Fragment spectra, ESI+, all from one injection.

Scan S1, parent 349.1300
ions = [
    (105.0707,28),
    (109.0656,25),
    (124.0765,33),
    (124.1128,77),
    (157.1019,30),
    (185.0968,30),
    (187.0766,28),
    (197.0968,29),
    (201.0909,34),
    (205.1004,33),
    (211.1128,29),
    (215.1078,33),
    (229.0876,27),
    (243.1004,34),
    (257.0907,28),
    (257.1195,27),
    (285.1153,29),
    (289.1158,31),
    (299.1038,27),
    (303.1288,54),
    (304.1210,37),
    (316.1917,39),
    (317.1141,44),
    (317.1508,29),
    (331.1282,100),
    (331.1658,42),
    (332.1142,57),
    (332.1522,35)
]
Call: Losses from the precursor: CH2O2 + H2O to 285.1153, C6H10O5 to 187.0766. Fragments with one fitting formula: 157.1019 C12H13+, 124.1128 C8H14N+, 105.0707 C8H9+. Eluted at 4.3 min.

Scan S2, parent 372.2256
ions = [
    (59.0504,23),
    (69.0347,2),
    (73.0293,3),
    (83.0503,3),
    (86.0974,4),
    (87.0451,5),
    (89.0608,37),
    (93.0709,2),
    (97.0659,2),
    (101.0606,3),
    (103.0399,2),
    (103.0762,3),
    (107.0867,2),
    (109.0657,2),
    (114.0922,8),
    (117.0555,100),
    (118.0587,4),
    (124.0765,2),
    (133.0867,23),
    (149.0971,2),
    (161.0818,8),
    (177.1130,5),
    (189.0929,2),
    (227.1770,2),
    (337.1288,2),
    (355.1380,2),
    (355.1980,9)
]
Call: Fragment formulas: 355.1980 C15H31O9+, 117.0555 C5H9O3+, 89.0608 C4H9O2+, 59.0504 C3H7O+. [M+NH4]+ of C15H30O9, probably COC(=O)COCCOCCOCCOCCOCCOCCO. Eluted at 4.3 min.
Chance of each structure for C15H30O9 [M+NH4]+: COC(=O)COCCOCCOCCOCCOCCOCCO, p=0.70; O=C(O)CCOCCOCCOCCOCCOCCOCCO, p=0.05; something else, p=0.25

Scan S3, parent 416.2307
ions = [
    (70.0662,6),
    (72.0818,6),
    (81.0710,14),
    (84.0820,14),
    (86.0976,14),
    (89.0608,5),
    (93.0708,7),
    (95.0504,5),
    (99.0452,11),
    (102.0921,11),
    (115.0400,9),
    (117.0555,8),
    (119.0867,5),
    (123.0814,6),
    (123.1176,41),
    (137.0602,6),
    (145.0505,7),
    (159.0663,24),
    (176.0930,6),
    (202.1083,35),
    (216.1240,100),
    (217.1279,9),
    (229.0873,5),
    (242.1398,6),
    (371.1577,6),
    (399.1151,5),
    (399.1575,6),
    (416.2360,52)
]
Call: Tentative formulas, best first: C20H34NO8+, score 0.52. Under C20H34NO8+: peaks explained: 216.1240 C10H18NO4+, 202.1083 C9H16NO4+, 123.1176 C9H15+. Eluted at 4.3 min.

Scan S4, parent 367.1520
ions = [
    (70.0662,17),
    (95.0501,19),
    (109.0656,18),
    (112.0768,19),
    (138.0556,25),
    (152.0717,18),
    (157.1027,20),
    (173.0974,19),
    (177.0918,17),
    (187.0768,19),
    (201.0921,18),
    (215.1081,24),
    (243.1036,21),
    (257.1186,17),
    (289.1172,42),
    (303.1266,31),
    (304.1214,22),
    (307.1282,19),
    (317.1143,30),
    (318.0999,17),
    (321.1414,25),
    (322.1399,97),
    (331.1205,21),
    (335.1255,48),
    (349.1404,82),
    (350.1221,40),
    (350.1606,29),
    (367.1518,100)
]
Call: Losses from the precursor: H2O to 349.1404, CH4O to 335.1255. Tentative composition C17H23N2O7+. A better scan would help confirm this. Eluted at 4.4 min.

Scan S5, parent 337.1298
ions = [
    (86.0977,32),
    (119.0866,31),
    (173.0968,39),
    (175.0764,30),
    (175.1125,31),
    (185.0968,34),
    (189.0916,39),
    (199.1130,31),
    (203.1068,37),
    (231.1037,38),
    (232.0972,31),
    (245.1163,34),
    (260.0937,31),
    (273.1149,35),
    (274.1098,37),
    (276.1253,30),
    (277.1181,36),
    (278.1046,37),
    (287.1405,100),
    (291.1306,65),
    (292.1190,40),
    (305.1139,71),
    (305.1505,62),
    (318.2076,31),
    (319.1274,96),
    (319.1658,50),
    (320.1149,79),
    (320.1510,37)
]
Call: Losses from the precursor: CH2O2 + H2O to 273.1149, C6H10O5 to 175.0764. Fragments with one fitting formula: 119.0866 C9H11+, 86.0977 C5H12N+. Commonly read as 86.0977 (leucine or isoleucine immonium), though other structures fit. Eluted at 4.3 min.

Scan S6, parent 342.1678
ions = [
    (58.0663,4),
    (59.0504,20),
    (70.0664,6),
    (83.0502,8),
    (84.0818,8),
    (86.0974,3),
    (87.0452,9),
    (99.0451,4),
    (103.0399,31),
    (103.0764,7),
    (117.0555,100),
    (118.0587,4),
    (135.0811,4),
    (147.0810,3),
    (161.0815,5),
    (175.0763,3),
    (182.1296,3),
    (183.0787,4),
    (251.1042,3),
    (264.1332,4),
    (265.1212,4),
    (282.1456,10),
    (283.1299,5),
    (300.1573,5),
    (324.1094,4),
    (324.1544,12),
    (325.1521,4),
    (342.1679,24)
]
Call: Losses from the precursor: C2H4O2 to 282.1456. Fragment formulas: 117.0555 C5H9O3+, 103.0399 C4H7O3+, 59.0504 C3H7O+. Tentative composition C15H24N3O6+. Eluted at 4.3 min.

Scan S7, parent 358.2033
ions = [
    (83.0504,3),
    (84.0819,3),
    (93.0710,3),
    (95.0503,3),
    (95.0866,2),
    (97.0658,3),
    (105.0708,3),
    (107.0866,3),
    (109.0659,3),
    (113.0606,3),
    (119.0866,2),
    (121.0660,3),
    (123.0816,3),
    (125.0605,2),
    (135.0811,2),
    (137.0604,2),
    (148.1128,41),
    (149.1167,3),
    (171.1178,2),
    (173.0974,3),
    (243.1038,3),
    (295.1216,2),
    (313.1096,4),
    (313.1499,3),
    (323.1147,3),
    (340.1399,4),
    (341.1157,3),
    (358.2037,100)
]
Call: Assigned ions: 148.1128 C10H14N+, 109.0659 C7H9O+, 93.0710 C7H9+. Tentative composition C21H28NO4+. Eluted at 4.4 min.

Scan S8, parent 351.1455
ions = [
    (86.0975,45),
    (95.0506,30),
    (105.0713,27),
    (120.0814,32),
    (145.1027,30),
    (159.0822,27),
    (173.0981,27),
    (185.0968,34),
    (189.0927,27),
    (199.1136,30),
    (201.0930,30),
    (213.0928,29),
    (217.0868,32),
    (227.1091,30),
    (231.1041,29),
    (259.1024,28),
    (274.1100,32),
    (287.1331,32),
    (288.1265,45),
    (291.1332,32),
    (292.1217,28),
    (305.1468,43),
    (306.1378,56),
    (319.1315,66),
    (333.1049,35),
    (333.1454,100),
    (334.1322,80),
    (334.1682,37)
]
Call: Probably not a sample metabolite as such: calcium adduct ion, CaC13H26N3O4Na+. Eluted at 4.4 min.

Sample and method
Listed for the study as a whole: Synechococcus, environmental samples
Instrument: Q Exactive
Sample: method: Pos mode, MS2
Data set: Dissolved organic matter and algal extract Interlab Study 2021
Keywords: Marine water, Phytoplankton
Repository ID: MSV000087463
